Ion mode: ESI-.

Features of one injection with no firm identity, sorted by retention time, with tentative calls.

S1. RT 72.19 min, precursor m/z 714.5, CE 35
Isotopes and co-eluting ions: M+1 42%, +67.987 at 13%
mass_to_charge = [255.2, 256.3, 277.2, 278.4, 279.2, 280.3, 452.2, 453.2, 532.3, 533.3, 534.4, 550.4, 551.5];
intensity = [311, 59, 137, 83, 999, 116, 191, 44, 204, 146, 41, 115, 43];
Ion formula probably C39H73NO8P-. The call may need more than this one scan. Estimated probability 0.54.

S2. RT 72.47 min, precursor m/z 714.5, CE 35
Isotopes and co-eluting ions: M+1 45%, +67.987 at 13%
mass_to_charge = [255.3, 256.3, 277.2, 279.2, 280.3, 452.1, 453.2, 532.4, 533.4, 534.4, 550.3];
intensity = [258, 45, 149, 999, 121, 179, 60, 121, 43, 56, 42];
Ion formula probably C39H73NO8P-. The call may need more than this one scan.

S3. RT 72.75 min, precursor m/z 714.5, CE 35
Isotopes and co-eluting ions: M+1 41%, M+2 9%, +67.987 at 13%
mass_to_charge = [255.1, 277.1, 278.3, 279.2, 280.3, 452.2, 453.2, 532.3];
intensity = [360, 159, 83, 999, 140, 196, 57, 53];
Ion formula probably C39H73NO8P-. The call may need more than this one scan.

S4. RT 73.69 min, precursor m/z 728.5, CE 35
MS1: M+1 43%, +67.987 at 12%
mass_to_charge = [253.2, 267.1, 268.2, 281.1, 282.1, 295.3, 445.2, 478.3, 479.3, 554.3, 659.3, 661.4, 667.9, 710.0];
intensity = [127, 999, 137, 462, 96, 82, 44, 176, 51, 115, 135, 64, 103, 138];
Ion formula probably C40H75NO8P-. The call may need more than this one scan. Estimated probability 0.77.

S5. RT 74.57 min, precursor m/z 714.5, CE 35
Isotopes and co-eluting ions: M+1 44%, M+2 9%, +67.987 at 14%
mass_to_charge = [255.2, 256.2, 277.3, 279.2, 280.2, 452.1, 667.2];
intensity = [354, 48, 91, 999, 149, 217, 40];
Ion formula probably C39H73NO8P-. The call may need more than this one scan. Estimated probability 0.52.

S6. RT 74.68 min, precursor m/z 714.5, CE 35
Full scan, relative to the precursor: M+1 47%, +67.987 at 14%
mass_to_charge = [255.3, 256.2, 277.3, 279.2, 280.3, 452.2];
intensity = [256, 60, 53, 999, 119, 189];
Ion formula probably C39H73NO8P-. The call may need more than this one scan. Estimated probability 0.53.

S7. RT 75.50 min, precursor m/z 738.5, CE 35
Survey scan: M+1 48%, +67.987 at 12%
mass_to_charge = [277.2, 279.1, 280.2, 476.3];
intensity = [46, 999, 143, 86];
Ion formula probably C41H73NO8P-. The call may need more than this one scan. Estimated probability 0.64.

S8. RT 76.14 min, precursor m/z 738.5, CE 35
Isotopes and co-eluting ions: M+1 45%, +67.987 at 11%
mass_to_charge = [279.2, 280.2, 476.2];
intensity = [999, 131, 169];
Ion formula probably C41H73NO8P-. The call may need more than this one scan. Estimated probability 0.61.

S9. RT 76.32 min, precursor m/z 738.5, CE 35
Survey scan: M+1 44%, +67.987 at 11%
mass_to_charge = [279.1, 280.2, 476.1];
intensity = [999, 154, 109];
Ion formula probably C41H73NO8P-. The call may need more than this one scan. Estimated probability 0.67.

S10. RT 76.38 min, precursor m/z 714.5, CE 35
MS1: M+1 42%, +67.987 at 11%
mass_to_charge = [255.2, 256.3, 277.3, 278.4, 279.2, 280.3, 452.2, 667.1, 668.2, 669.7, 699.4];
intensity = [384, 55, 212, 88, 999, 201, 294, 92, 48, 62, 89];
Ion formula probably C39H73NO8P-. The call may need more than this one scan. Estimated probability 0.56.

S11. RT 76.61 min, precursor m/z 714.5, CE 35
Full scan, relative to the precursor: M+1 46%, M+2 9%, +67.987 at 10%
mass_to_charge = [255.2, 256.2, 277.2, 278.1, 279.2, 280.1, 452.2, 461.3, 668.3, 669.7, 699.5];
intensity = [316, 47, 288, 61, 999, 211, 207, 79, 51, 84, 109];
Ion formula probably C39H73NO8P-. The call may need more than this one scan. Estimated probability 0.61.

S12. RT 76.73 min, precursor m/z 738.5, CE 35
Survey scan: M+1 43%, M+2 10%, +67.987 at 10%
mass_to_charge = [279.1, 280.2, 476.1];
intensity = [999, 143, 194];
Ion formula probably C41H73NO8P-. The call may need more than this one scan. Estimated probability 0.68.

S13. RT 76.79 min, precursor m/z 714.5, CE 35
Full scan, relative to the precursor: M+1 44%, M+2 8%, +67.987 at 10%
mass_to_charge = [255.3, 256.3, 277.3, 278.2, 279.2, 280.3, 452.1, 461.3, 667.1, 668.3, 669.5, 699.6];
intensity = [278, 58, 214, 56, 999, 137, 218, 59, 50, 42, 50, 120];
Ion formula probably C39H73NO8P-. The call may need more than this one scan. Estimated probability 0.59.

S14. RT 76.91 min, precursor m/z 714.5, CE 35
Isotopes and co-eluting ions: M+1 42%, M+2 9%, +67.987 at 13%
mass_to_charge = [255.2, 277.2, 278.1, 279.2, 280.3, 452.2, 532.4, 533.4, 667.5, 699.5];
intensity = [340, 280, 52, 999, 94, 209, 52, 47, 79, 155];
Ion formula probably C39H73NO8P-. The call may need more than this one scan. Estimated probability 0.60.

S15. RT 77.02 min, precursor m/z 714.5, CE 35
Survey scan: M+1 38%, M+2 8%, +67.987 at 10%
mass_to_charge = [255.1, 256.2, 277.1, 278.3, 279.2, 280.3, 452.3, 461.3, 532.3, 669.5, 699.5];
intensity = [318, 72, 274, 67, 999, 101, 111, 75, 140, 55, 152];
Ion formula probably C39H73NO8P-. The call may need more than this one scan. Estimated probability 0.61.
